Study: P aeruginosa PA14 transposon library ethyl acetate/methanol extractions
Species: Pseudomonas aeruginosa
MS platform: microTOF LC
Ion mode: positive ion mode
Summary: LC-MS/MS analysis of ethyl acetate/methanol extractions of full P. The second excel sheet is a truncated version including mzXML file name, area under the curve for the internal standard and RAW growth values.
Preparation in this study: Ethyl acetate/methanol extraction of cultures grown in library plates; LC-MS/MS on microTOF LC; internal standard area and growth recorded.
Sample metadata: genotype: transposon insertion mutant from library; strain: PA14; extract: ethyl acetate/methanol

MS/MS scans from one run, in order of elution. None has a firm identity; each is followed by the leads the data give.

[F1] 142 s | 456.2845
> 169.1319 260
> 197.1323 407 C15H17+
> 198.1179 474
> 226.1175 957 C10H16N3O3+
> 242.1527 584
> 243.1364 284
> 260.1590 691 C11H22N3O4+ (loss of C10H16N2O2)
> 340.1887 410 C16H26N3O5+ (loss of C5H12N2O)
> 357.2152 1000 C16H29N4O5+ (loss of C5H9NO)
> 360.1956 370 C19H26N3O4+ (loss of C2H12N2O2)
Assignment: Ion C21H38N5O6+, likely [M+H]+ of C21H37N5O6; structure open. A better scan would help confirm this.
Chance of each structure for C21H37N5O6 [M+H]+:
  CC(C)CC(NC(=O)C(CCC(N)=O)NC(=O)C1CCCN1C(=O)C(N)C(C)C)C(=O)O (in silico): 0.11
  CCC(C)C(NC(=O)C(CCC(N)=O)NC(=O)C1CCCN1C(=O)C(N)C(C)C)C(=O)O (in silico): 0.04
  something else: 0.85

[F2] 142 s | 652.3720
> 180.1161 146
> 217.1201 258
> 244.1317 330
> 276.1758 235
> 296.1595 139
> 314.1721 1000
> 315.1753 258
> 322.1818 197
> 339.1948 235
> 634.3574 224 C30H48N7O8+ (loss of H2O)
Assignment: Best ion formula, uncertain: C30H50N7O9+. A better scan would help confirm this.

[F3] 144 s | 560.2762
> 120.0826 118 C8H10N+
> 141.1034 128 C7H13N2O+
> 169.0981 392 C8H13N2O2+
> 217.1328 110 C13H17N2O+
> 229.1556 56 C11H21N2O3+
> 245.1163 1000 C15H17O3+
> 246.1238 77 C13H16N3O2+
> 263.1470 53
> 316.1645 69
> 392.1797 135
Assignment: Likely CC(N)C(=O)N1CCCC1C(=O)NC(Cc1ccccc1)C(=O)N1CCCC1C(=O)NC(CCC(=O)O)C(=O)O or a close isomer (C27H37N5O8, [M+H]+).
Chance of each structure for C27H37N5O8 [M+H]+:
  CC(N)C(=O)N1CCCC1C(=O)NC(Cc1ccccc1)C(=O)N1CCCC1C(=O)NC(CCC(=O)O)C(=O)O: 0.74
  something else: 0.26

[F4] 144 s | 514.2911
> 118.0843 122
> 155.0756 177
> 159.0735 241
> 187.0727 148 C7H11N2O4+
> 209.0910 108 C10H13N2O3+
> 229.1561 1000
> 245.1264 110
> 284.1240 259 C12H18N3O5+
> 415.2184 201 C18H31N4O7+ (loss of C5H9NO)
> 445.2964 131
Assignment: Ion C23H40N5O8+, likely [M+H]+ of C23H39N5O8; structure open. A better scan would help confirm this.

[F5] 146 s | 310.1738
> 70.0656 146 C4H8N+
> 84.0800 150 C5H10N+
> 120.0825 584 C8H10N+ (loss of C7H14N2O4)
> 121.0883 173
> 129.1026 243 C6H13N2O+ (loss of C9H11NO3)
> 130.0889 355
> 147.1147 481 C6H15N2O2+ (loss of C9H9NO2)
> 217.1353 302 C13H17N2O+ (loss of C2H7NO3)
> 226.1597 165
> 244.1666 1000 C11H22N3O3+ (loss of C4H2O)
Assignment: Best ion formula, uncertain: C15H24N3O4+. This spectrum alone may not be enough to confirm it.
Chance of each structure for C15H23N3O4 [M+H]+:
  Pro-Pro-Pro, O=C(O)C1CCCN1C(=O)C1CCCN1C(=O)C1CCCN1: 0.35
  something else: 0.65

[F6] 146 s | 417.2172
> 70.0685 97
> 120.0817 157 C8H10N+
> 127.0867 514 C6H11N2O+
> 155.0823 1000 C7H11N2O2+
> 156.0828 61
> 217.1282 78 C8H17N4O3+
> 245.1312 81
> 264.1305 59
> 274.1571 146
> 317.1225 65 C15H17N4O4+ (loss of C6H12O)
Assignment: Ion C21H29N4O5+, likely [M+H]+ of C21H28N4O5; structure open. A better scan would help confirm this.
Chance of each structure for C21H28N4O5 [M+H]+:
  NCC(=O)N1CCCC1C(=O)NC(Cc1ccccc1)C(=O)N1CCCC1C(=O)O (in silico): 0.12
  something else: 0.88

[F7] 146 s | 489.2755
> 116.0700 173 C5H10NO2+
> 136.0769 379 C8H10NO+
> 183.1518 281
> 211.1435 711 C11H19N2O2+
> 233.1292 1000 C13H17N2O2+
> 234.1325 192
> 261.1229 722 C14H17N2O3+
> 279.1355 404
> 374.2050 128 C20H28N3O4+ (loss of C5H9NO2)
> 376.1854 129 C19H26N3O5+ (loss of C6H11NO)
Assignment: Tentatively CC(C)CC(N)C(=O)N1CCCC1C(=O)NC(Cc1ccc(O)cc1)C(=O)N1CCCC1C(=O)O or a related isomer (C25H36N4O6, [M+H]+). A better scan would help confirm this.
Chance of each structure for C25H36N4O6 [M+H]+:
  CC(C)CC(N)C(=O)N1CCCC1C(=O)NC(Cc1ccc(O)cc1)C(=O)N1CCCC1C(=O)O: 0.30
  CCC(C)C(N)C(=O)N1CCCC1C(=O)NC(Cc1ccc(O)cc1)C(=O)N1CCCC1C(=O)O (in silico): 0.05
  something else: 0.65

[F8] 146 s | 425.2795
> 86.0928 132
> 116.0731 109
> 169.1347 991 C9H17N2O+
> 183.1504 646 C10H19N2O+
> 184.1502 132
> 197.1283 517 C10H17N2O2+
> 211.1454 1000 C11H19N2O2+
> 215.1396 271 C10H19N2O3+
> 216.1404 98
> 289.0167 126
Assignment: Ion C21H37N4O5+, likely [M+H]+ of C21H36N4O5; structure open. A better scan would help confirm this.
Chance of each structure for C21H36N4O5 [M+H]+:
  CC(C)CC(N)C(=O)N1CCCC1C(=O)NC(C(=O)N1CCCC1C(=O)O)C(C)C (in silico): 0.13
  CCC(C)C(N)C(=O)N1CCCC1C(=O)NC(C(=O)N1CCCC1C(=O)O)C(C)C (in silico): 0.04
  something else: 0.83

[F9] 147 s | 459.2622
> 157.0974 150 C7H13N2O2+
> 169.1355 456 C9H17N2O+
> 195.1130 277 C10H15N2O2+
> 197.1366 242
> 198.1340 135
> 229.1528 145 C11H21N2O3+
> 251.1362 137
> 263.1407 1000
> 264.1478 178 C17H18N3+ (loss of C7H17NO5)
> 360.1945 489
Assignment: Best ion formula, uncertain: C24H35N4O5+. A better scan would help confirm this.

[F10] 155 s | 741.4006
> 155.0827 289 C7H11N2O2+
> 230.1132 1000
> 245.1262 309
> 252.1346 253 C12H18N3O3+
> 337.2269 382
> 365.2179 410
> 440.2438 209
> 484.2881 313
> 512.2833 603
> 741.3987 475 precursor
Assignment: Tentatively CCC(C)C(NC(=O)C1CCCN1C(=O)CNC(=O)C1CCCN1C(=O)C(N)Cc1ccccc1)C(=O)N1CCCC1C(=O)NC(CC(N)=O)C(=O)O or a related isomer (C36H52N8O9, [M+H]+).
Chance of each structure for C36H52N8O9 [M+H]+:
  CCC(C)C(NC(=O)C1CCCN1C(=O)CNC(=O)C1CCCN1C(=O)C(N)Cc1ccccc1)C(=O)N1CCCC1C(=O)NC(CC(N)=O)C(=O)O: 0.61
  CC(C)CC(NC(=O)C1CCCN1C(=O)CNC(=O)C1CCCN1C(=O)C(N)Cc1ccccc1)C(=O)N1CCCC1C(=O)NC(CC(N)=O)C(=O)O (in silico): 0.03
  something else: 0.36

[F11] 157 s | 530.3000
> 120.0823 119 C8H10N+
> 127.0882 132 C6H11N2O+
> 155.0804 287 C7H11N2O2+
> 183.1539 184
> 229.1572 1000
> 230.1638 103
> 284.1405 101
> 286.1796 228 C18H24NO2+
> 306.1186 126 C13H16N5O4+
> 383.2216 195
Assignment: Tentatively CCC(C)C(NC(=O)C1CCCN1C(=O)CNC(=O)C1CCCN1C(=O)C(N)Cc1ccccc1)C(=O)O or a related isomer (C27H39N5O6, [M+H]+). Class: Polypeptides.
Chance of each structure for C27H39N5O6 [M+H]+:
  CCC(C)C(NC(=O)C1CCCN1C(=O)CNC(=O)C1CCCN1C(=O)C(N)Cc1ccccc1)C(=O)O: 0.36
  CC(C)CC(NC(=O)C1CCCN1C(=O)CNC(=O)C1CCCN1C(=O)C(N)Cc1ccccc1)C(=O)O (in silico): 0.08
  CCC(C)C(NC(=O)C1CCCN1C(=O)C(Cc1ccccc1)NC(=O)C1CCCN1C(=O)CN)C(=O)O: 0.04
  something else: 0.52

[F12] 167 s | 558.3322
> 167.1162 53
> 171.1515 51
> 199.1381 47
> 263.1416 768
> 264.1414 172
> 360.1927 1000 C19H26N3O4+ (loss of C10H18N2O2)
> 361.1964 112
Assignment: Ion C29H44N5O6+, likely [M+H]+ of C29H43N5O6; structure open. A better scan would help confirm this.

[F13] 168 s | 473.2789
> 84.0412 73
> 120.0832 73
> 203.1063 87 C13H15O2+
> 217.1330 475 C13H17N2O+
> 229.1555 1000 C11H21N2O3+
> 230.1617 123
> 245.1319 140 C19H17+
> 246.0653 99 C15H8N3O+
> 247.0462 102 C10H7N4O4+
> 444.1530 92
Assignment: Ion C25H37N4O5+, likely [M+H]+ of C25H36N4O5; structure open. A better scan would help confirm this.
Chance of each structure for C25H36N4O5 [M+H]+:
  CCC(C)C(NC(=O)C1CCCN1C(=O)C(Cc1ccccc1)NC(=O)C1CCCN1)C(=O)O (in silico): 0.15
  CC(C)CC(NC(=O)C1CCCN1C(=O)C(Cc1ccccc1)NC(=O)C1CCCN1)C(=O)O (in silico): 0.03
  something else: 0.82

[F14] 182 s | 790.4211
> 136.0727 219 C3H10N3O3+
> 155.0806 418 C7H11N2O2+
> 217.1334 236 C13H17N2O+
> 229.1562 637
> 233.1278 281 C13H17N2O2+
> 261.1219 387
> 286.1768 336
> 383.2286 1000
> 384.2335 219
> 790.4100 214 precursor
Assignment: Likely CCC(C)C(NC(=O)C1CCCN1C(=O)CNC(=O)C1CCCN1C(=O)C(Cc1ccccc1)NC(=O)C1CCCN1C(=O)C(N)Cc1ccc(O)cc1)C(=O)O or a close isomer (C41H55N7O9, [M+H]+).
Chance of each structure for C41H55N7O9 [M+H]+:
  CCC(C)C(NC(=O)C1CCCN1C(=O)CNC(=O)C1CCCN1C(=O)C(Cc1ccccc1)NC(=O)C1CCCN1C(=O)C(N)Cc1ccc(O)cc1)C(=O)O: 0.71
  something else: 0.29

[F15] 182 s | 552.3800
> 70.0631 68
> 126.0664 60 C5H8N3O+
> 183.1502 448 C10H19N2O+
> 211.1446 708 C11H19N2O2+
> 229.1556 1000 C11H21N2O3+
> 230.1550 295 C15H20NO+
> 315.8410 58
> 324.2282 118 C17H30N3O3+
> 342.2342 70 C12H32N5O6+
> 358.1428 60
Assignment: Ion C28H50N5O6+, likely [M+H]+ of C28H49N5O6; structure open.
Chance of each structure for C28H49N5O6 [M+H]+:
  CC(C)CC(N)C(=O)N1CCCC1C(=O)NC(CC(C)C)C(=O)N1CCCC1C(=O)NC(CC(C)C)C(=O)O: 0.15
  CCC(C)C(N)C(=O)N1CCCC1C(=O)NC(C(=O)N1CCCC1C(=O)NC(C(=O)O)C(C)CC)C(C)CC (in silico): 0.03
  something else: 0.82

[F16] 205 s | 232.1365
> 120.0407 123
> 147.0664 286
> 158.0603 194 C10H8NO+ (loss of C4H10O)
> 159.0685 1000
> 162.0562 425 C9H8NO2+ (loss of C5H10)
> 172.0765 274 C11H10NO+ (loss of C3H8O)
> 176.0661 95
> 186.0920 363 C12H12NO+ (loss of C2H6O)
> 187.0911 100
> 232.1339 829 precursor
Assignment: Ion C14H18NO2+, likely [M+H]+ of C14H17NO2; structure open.

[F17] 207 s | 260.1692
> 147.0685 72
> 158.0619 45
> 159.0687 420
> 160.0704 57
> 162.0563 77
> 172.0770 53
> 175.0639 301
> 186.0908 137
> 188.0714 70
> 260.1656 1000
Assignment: Reads as calcium adduct ion (CaC15H26N+).

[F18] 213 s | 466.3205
> 147.1191 210
> 171.1199 358
> 199.1506 243
> 209.1362 263 C9H21O5+
> 211.1465 225 C16H19+
> 213.1612 293 C16H21+
> 227.1479 539
> 319.2419 497 C24H31+ (loss of C2H13NO6)
> 337.2557 666
> 412.2816 1000
Assignment: Ion C26H44NO6+, likely [M+NH4]+ of C26H40O6; structure open.

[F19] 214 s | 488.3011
> 146.1020 103
> 148.0500 124
> 213.1568 82
> 230.1497 97 C13H21NNaO+
> 266.1584 109 C11H24NO6+
> 321.8852 94
> 413.3065 91 C25H42NaO3+ (loss of CHNO3)
> 464.1204 106
> 471.2884 109
> 488.2963 1000 precursor
Assignment: Best ion formula, uncertain: C26H43NNaO6+. A better scan would help confirm this.
Chance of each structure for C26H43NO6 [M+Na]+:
  glycocholic acid, CC(CCC(=O)NCC(=O)O)C1CCC2C3C(O)CC4CC(O)CCC4(C)C3CC(O)C12C: 0.14
  something else: 0.86

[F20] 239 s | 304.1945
> 159.0694 201
> 160.0766 68 C10H10NO+ (loss of C8H16O2)
> 175.0673 69
> 176.0689 111 C10H10NO2+ (loss of C8H16O)
> 184.0786 232
> 188.0712 62 C11H10NO2+ (loss of C7H16O)
> 198.0952 150
> 286.1803 1000 C18H24NO2+ (loss of H2O)
> 287.1816 278
> 304.1968 86
Assignment: Best ion formula, uncertain: C18H26NO3+. A better scan would help confirm this.

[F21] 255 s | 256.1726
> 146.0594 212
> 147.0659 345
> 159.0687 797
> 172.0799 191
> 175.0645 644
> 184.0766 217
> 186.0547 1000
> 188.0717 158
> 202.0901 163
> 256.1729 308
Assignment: Best ion formula, uncertain: C17H22NO+. Some main peaks are unassigned, so the spectrum may be mixed.

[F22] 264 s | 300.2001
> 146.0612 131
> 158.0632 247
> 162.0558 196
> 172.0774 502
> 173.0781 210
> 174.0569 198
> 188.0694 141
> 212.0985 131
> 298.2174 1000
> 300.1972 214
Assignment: Reads as calcium adduct ion (CaC18H30N+).

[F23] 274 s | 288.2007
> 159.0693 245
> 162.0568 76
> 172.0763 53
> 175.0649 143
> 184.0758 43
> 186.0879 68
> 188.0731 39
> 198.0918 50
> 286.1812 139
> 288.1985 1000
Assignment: Ion formula C18H26NO2+; adduct and structure open.

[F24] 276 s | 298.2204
> 158.0623 29
> 159.0697 359
> 160.0705 45
> 172.0764 324 C11H10NO+ (loss of C9H18)
> 173.0832 84
> 184.0769 36 C12H10NO+ (loss of C8H18)
> 198.0906 32 C13H12NO+ (loss of C7H16)
> 210.0902 31
> 296.2016 49
> 298.2190 1000 precursor
Assignment: Tentatively CCCCCCCCC=CCc1cc(=O)c2ccccc2[nH]1 or a related isomer (C20H27NO, [M+H]+). Class: Quinolines and derivatives.
Chance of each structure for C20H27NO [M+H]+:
  CCCCCCCCC=CCc1cc(=O)c2ccccc2[nH]1: 0.51
  2-[(E)-dec-1-enyl]-1-methylquinolin-4-one, CCCCCCCCC=Cc1cc(=O)c2ccccc2n1C: 0.06
  2-octyl-1-prop-1-enylquinolin-4-one, CC=Cn1c(CCCCCCCC)cc(=O)c2ccccc21: 0.04
  something else: 0.39

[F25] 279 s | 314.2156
> 158.0603 191 C10H8NO+ (loss of C10H20O)
> 159.0695 1000
> 160.0744 179
> 162.0555 233 C9H8NO2+ (loss of C11H20)
> 172.0755 646 C11H10NO+ (loss of C9H18O)
> 174.0533 168 C10H8NO2+ (loss of C10H20)
> 175.0617 273
> 183.0683 206
> 184.0787 314
> 296.2010 308 C20H26NO+ (loss of H2O)
Assignment: Ion C20H28NO2+, likely [M+H]+ of C20H27NO2; structure open.

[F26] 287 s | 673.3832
> 185.0153 87
> 211.1276 178
> 263.0441 134
> 315.1037 628
> 381.2591 808
> 382.2612 210
> 409.1735 102 C17H29O11+
> 503.2429 359
> 527.3188 135 C26H48NaO9+ (loss of C6H10O4)
> 673.3767 1000 precursor
Assignment: Tentatively Rha-Rha-C10-C10, CCCCCCCC(CC(=O)O)OC(=O)CC(CCCCCCC)OC1OC(C)C(O)C(O)C1OC1OC(C)C(O)C(O)C1O or a related isomer (C32H58O13, [M+Na]+).
Chance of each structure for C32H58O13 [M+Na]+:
  Rha-Rha-C10-C10, CCCCCCCC(CC(=O)O)OC(=O)CC(CCCCCCC)OC1OC(C)C(O)C(O)C1OC1OC(C)C(O)C(O)C1O: 0.63
  CCCCCCCC(CC(=O)O)OC(=O)CC(CCCCCCC)OC1OC(C)C(O)C(OC2OC(C)C(O)C(O)C2O)C1O: 0.06
  CCCCCCCC(CC(=O)O)OC(=O)CC(CCCCCCC)OC1(OC2OC(C)C(O)C(O)C2O)COC(C)C(O)C1O: 0.05
  CCCCCC(C)C(CC(=O)O)OC(=O)CC(OC1OC(C)C(O)C(O)C1OC1OC(C)C(O)C(O)C1O)C(C)CCCCC: 0.04
  something else: 0.22

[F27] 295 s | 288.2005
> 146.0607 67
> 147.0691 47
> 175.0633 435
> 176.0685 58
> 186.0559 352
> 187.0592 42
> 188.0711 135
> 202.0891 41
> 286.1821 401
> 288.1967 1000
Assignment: Reads as calcium adduct ion (CaC17H30N+).

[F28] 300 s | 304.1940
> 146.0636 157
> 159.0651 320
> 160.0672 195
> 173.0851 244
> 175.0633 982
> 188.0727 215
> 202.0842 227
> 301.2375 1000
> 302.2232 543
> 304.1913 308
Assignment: Ion formula C18H26NO3+; adduct and structure open. A better scan would help confirm this. Some main peaks are unassigned, so the spectrum may be mixed.

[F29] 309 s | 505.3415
> 97.0674 48
> 111.1186 56 C8H15+
> 135.1186 204 C10H15+
> 136.1207 48
> 153.1285 1000 C10H17O+
> 154.1310 74
> 171.1393 495 C10H19O2+
> 172.1429 45
Assignment: Likely Rha-C10-C10, CCCCCCCC(CC(=O)O)OC(=O)CC(CCCCCCC)OC1OC(C)C(O)C(O)C1O or a close isomer (C26H48O9, [M+H]+).
Chance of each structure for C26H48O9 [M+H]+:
  Rha-C10-C10, CCCCCCCC(CC(=O)O)OC(=O)CC(CCCCCCC)OC1OC(C)C(O)C(O)C1O: 0.80
  something else: 0.20

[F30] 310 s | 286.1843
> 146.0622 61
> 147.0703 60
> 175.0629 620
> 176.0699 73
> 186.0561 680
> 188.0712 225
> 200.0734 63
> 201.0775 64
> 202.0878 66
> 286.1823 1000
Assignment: Reads as calcium adduct ion (CaC15H29NNa+).

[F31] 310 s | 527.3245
> 187.0540 113
> 211.1295 685 C10H20NaO3+
> 263.1232 72 C13H20NaO4+
> 357.1886 813
> 358.1898 126
> 381.2635 738
> 382.2673 106
> 383.2672 38
> 423.2802 52
> 527.3233 1000 precursor
Assignment: Likely Rha-C10-C10, CCCCCCCC(CC(=O)O)OC(=O)CC(CCCCCCC)OC1OC(C)C(O)C(O)C1O or a close isomer (C26H48O9, [M+Na]+). Class: Fatty Acyls.
Chance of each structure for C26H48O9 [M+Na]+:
  Rha-C10-C10, CCCCCCCC(CC(=O)O)OC(=O)CC(CCCCCCC)OC1OC(C)C(O)C(O)C1O: 0.78
  something else: 0.22

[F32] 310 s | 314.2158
> 130.0654 54 C9H8N+ (loss of C11H20O2)
> 159.0685 288
> 162.0583 96
> 174.0547 103 C10H8NO2+ (loss of C10H20)
> 175.0634 292
> 184.0784 103
> 188.0703 198 C11H10NO2+ (loss of C9H18)
> 198.0930 122 C13H12NO+ (loss of C7H16O)
> 227.0998 56
> 314.2138 1000
Assignment: Best ion formula, uncertain: C20H28NO2+.
Chance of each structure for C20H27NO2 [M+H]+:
  1-hydroxy-2-[(Z)-undec-4-enyl]quinolin-4-one, CCCCCCC=CCCCc1cc(=O)c2ccccc2n1O: 0.07
  1-methoxy-3-methyl-2-[(E)-non-2-enyl]quinolin-4-one, CCCCCCC=CCc1c(C)c(=O)c2ccccc2n1OC: 0.05
  something else: 0.88

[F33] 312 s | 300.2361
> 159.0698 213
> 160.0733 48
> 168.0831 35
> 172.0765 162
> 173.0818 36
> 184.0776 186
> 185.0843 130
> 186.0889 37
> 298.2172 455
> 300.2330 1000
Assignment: Ion formula C20H30NO+; adduct and structure open.

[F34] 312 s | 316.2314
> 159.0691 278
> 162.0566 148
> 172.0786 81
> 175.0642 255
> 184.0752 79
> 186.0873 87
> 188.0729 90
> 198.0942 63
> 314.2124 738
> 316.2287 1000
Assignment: Ion C20H30NO2+, likely [M+H]+ of C20H29NO2; structure open.
